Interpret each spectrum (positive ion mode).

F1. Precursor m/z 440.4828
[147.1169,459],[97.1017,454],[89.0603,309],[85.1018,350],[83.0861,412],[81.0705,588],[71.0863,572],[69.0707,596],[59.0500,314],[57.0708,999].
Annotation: Small ions: 147.1169 C11H15+, 97.1017 C7H13+, 89.0603 C4H9O2+, 85.1018 C6H13+, 83.0861 C6H11+, 81.0705 C6H9+, 71.0863 C5H11+, 69.0707 C5H9+, 59.0500 C3H7O+. tR 3352 s.

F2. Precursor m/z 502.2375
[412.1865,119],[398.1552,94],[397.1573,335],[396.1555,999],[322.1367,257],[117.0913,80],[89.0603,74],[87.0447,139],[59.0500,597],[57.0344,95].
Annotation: Small ions: 117.0913 C6H13O2+, 89.0603 C4H9O2+, 87.0447 C4H7O2+, 59.0500 C3H7O+. tR 3354 s.

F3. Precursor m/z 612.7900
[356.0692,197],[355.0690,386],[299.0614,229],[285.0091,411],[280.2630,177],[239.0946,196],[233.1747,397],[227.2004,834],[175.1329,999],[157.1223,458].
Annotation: Unknown. tR 3354 s.

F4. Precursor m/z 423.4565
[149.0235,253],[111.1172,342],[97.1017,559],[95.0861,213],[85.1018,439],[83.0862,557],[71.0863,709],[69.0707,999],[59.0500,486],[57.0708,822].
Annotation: Small ions: 111.1172 C8H15+, 97.1017 C7H13+, 95.0861 C7H11+, 85.1018 C6H13+, 83.0862 C6H11+, 71.0863 C5H11+, 69.0707 C5H9+, 59.0500 C3H7O+. tR 3355 s.

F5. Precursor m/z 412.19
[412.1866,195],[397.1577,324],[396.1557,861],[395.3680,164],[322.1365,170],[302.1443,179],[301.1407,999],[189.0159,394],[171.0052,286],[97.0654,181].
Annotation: Small ions: 97.0654 C6H9O+. tR 3356 s.

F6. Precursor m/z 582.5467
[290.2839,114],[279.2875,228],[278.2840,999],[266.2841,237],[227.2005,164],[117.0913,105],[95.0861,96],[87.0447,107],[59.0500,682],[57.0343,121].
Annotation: Small ions: 117.0913 C6H13O2+, 95.0861 C7H11+, 87.0447 C4H7O2+, 59.0500 C3H7O+, 57.0343 C3H5O+. tR 3357 s.

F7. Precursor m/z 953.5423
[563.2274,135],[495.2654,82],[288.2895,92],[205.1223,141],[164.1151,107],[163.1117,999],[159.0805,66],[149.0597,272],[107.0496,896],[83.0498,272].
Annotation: Small ions: 107.0496 C7H7O+, 83.0498 C5H7O+. tR 3358 s.

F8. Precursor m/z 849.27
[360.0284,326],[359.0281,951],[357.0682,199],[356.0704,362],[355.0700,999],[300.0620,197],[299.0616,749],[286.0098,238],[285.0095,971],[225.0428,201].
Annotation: Likely siloxane background ion. Confidence 0.95. tR 3359 s.

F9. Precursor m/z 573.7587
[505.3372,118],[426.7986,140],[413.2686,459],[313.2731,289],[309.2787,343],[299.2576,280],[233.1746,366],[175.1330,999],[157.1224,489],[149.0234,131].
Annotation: Unassigned. tR 3361 s.

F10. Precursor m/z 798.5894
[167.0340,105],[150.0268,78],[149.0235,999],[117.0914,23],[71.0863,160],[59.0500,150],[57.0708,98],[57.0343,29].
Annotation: Small ions: 71.0863 C5H11+, 59.0500 C3H7O+. tR 3361 s.

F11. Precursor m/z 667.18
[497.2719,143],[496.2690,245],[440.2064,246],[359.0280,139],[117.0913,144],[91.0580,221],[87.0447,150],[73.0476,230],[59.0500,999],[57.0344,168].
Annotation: Small ions: 117.0913 C6H13O2+, 87.0447 C4H7O2+, 59.0500 C3H7O+. tR 3364 s.

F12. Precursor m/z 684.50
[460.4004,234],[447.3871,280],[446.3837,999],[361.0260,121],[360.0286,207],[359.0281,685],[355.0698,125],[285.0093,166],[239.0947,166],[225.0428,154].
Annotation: Likely siloxane background ion. Confidence 0.95. tR 3367 s.

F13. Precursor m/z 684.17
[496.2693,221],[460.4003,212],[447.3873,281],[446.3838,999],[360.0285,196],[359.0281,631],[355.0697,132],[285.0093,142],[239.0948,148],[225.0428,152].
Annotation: Likely siloxane background ion. This scan alone may not settle the call. Confidence 0.93. tR 3367 s.

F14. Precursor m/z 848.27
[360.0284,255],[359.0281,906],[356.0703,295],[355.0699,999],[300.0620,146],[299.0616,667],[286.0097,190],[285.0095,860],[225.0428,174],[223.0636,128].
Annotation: Likely siloxane background ion. Confidence 0.95. tR 3369 s.

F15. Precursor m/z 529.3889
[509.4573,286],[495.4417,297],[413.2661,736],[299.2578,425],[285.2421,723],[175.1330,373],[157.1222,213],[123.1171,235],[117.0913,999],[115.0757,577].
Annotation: Small ions: 123.1171 C9H15+, 117.0913 C6H13O2+, 115.0757 C6H11O2+. tR 3370 s.

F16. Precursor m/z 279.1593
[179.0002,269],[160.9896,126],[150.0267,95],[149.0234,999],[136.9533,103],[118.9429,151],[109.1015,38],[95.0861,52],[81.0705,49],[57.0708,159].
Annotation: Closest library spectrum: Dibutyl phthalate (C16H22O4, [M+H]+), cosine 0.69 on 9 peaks; too weak to name it. Small ions: 95.0861 C7H11+. tR 3370 s.

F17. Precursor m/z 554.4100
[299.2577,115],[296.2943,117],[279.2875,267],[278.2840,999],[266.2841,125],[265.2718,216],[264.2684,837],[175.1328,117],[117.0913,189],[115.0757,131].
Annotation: Small ions: 117.0913 C6H13O2+, 115.0757 C6H11O2+. tR 3370 s.

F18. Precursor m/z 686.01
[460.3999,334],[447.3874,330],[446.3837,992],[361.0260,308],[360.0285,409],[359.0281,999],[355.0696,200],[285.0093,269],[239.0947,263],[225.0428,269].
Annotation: Likely siloxane background ion. Confidence 0.95. tR 3372 s.

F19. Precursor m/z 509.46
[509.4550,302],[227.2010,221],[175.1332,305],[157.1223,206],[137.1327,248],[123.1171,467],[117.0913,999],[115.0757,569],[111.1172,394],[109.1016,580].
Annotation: Small ions: 137.1327 C10H17+, 123.1171 C9H15+, 117.0913 C6H13O2+, 115.0757 C6H11O2+, 111.1172 C8H15+, 109.1016 C8H13+. tR 3373 s.

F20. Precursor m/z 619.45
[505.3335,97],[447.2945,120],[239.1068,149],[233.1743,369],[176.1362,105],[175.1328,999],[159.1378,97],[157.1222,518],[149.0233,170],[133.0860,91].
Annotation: Unassigned. tR 3375 s.

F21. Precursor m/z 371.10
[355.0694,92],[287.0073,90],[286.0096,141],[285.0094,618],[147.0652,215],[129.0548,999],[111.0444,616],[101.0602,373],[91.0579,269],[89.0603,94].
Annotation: Small ions: 129.0548 C6H9O3+, 111.0444 C6H7O2+, 101.0602 C5H9O2+, 89.0603 C4H9O2+. tR 3377 s.

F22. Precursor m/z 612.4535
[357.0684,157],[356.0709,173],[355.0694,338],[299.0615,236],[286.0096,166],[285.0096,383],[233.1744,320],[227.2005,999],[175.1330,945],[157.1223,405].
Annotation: No annotation. tR 3378 s.

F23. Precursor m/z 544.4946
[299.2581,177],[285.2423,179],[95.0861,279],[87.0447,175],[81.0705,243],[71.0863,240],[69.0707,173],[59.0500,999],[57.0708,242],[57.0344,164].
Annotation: Small ions: 95.0861 C7H11+, 87.0447 C4H7O2+, 81.0705 C6H9+, 71.0863 C5H11+, 69.0707 C5H9+, 59.0500 C3H7O+. tR 3378 s.

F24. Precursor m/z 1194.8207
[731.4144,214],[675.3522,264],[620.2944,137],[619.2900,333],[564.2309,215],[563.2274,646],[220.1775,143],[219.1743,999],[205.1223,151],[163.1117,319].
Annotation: Unassigned. tR 3379 s.

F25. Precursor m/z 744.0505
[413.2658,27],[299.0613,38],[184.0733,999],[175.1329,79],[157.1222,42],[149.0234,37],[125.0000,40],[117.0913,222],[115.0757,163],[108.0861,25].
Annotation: Small ions: 117.0913 C6H13O2+, 115.0757 C6H11O2+. tR 3380 s.

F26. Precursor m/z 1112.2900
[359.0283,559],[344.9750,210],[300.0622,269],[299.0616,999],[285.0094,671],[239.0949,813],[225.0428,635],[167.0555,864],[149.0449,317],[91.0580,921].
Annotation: Likely siloxane background ion. Confidence 0.95. tR 3381 s.

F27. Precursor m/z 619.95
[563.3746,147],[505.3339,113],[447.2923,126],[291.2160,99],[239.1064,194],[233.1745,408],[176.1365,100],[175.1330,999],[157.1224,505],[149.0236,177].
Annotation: No annotation. tR 3381 s.

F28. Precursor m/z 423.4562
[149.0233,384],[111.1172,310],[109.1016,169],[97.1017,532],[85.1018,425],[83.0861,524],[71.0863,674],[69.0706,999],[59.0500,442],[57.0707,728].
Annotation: Small ions: 111.1172 C8H15+, 109.1016 C8H13+, 97.1017 C7H13+, 85.1018 C6H13+, 83.0861 C6H11+, 71.0863 C5H11+, 69.0706 C5H9+, 59.0500 C3H7O+. tR 3381 s.

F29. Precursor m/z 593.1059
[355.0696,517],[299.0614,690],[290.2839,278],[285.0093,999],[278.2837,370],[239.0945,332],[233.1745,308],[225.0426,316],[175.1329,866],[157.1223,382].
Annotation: Likely siloxane background ion. Confidence 0.95. tR 3382 s.

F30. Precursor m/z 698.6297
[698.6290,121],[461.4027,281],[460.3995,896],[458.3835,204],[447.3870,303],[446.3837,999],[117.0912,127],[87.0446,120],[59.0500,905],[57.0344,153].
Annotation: Small ions: 117.0912 C6H13O2+, 87.0446 C4H7O2+, 59.0500 C3H7O+. tR 3383 s.

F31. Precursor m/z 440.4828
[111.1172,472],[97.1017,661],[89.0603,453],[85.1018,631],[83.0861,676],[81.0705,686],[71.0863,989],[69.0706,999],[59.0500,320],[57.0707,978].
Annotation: Small ions: 111.1172 C8H15+, 97.1017 C7H13+, 89.0603 C4H9O2+, 85.1018 C6H13+, 83.0861 C6H11+, 81.0705 C6H9+, 71.0863 C5H11+, 69.0706 C5H9+, 59.0500 C3H7O+, 57.0707 C4H9+. tR 3384 s.

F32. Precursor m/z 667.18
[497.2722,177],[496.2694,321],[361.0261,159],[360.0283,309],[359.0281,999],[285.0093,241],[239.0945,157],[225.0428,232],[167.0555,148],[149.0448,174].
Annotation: Likely siloxane background ion. Confidence 0.95. tR 3386 s.

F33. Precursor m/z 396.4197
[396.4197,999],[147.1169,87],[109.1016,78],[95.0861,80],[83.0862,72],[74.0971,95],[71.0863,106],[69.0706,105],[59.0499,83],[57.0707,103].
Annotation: Small ions: 147.1169 C11H15+, 109.1016 C8H13+, 95.0861 C7H11+, 83.0862 C6H11+, 74.0971 C4H12N+, 71.0863 C5H11+, 69.0706 C5H9+, 59.0499 C3H7O+. tR 3387 s.

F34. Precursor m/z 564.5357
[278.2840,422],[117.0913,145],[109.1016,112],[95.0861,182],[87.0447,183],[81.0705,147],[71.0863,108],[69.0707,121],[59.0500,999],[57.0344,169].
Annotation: Small ions: 117.0913 C6H13O2+, 109.1016 C8H13+, 95.0861 C7H11+, 87.0447 C4H7O2+, 81.0705 C6H9+, 71.0863 C5H11+, 69.0707 C5H9+, 59.0500 C3H7O+. tR 3388 s.

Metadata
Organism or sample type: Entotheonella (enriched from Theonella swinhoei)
Instrument: Q Exactive
Title: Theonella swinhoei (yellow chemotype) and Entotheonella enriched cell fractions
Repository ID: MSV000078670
